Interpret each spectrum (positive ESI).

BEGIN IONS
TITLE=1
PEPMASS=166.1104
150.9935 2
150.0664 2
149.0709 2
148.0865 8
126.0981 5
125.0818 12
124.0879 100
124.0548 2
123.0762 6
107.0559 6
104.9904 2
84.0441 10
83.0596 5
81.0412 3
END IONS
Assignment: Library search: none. Formula: undetermined. Eluted at 8.9 min.

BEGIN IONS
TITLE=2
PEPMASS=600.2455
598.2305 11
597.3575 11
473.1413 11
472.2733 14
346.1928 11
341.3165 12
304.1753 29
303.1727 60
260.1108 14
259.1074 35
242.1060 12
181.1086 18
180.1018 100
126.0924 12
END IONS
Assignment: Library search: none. Formula: undetermined. Low-mass fragments fit 126.0924 C7H12NO+. Eluted at 3.6 min.

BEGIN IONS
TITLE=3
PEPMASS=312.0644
312.0660 98 C12H14N3O5S+ precursor
236.0425 10 C10H8N2O5+•
225.1264 10
222.9876 9
202.0992 11
198.0177 13 C3H8N3O5S+
180.0171 9
161.0813 9
156.0109 15 C6H6NO2S+
149.0602 100 C9H9O2+
149.0356 15 C7H5N2O2+
143.0624 10
134.0598 37 C8H8NO+
105.0326 12 C5H3N3+•
END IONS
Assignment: Likely formula C12H13N3O5S ([M+H]+, ion C12H14N3O5S+). A better scan would help confirm this. Eluted at 2.2 min.
Structure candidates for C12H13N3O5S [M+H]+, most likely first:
  N4-acetyl-5-hydroxysulfamethoxazole*, CC(=O)Nc1ccc(S(=O)(=O)Nc2cc(CO)on2)cc1 23%
  COc1cc(NS(=O)(=O)c2ccc(NC(C)=O)cc2)no1 (in silico) 8%
  N-[4-(3,5-dioxopiperazin-1-yl)sulfonylphenyl]acetamide, CC(=O)Nc1ccc(S(=O)(=O)N2CC(=O)NC(=O)C2)cc1 3%
  not listed 66%

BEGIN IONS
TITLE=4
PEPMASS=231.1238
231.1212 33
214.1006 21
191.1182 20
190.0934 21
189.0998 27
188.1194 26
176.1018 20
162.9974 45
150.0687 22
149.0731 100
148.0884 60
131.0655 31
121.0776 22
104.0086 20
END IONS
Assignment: Ion formula probably C12H15N4O+. The call may need more than this one scan. Eluted at 9.5 min.

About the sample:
Sample origin: Homo sapiens
MS platform: impact
Material: feces
Time: day 0
Method: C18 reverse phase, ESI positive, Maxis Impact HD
Extract: ethanol-water (9:1)
Clinical group: healthy
Study: Malawi Legume Study
Keywords: Stool, metabolomics
MassIVE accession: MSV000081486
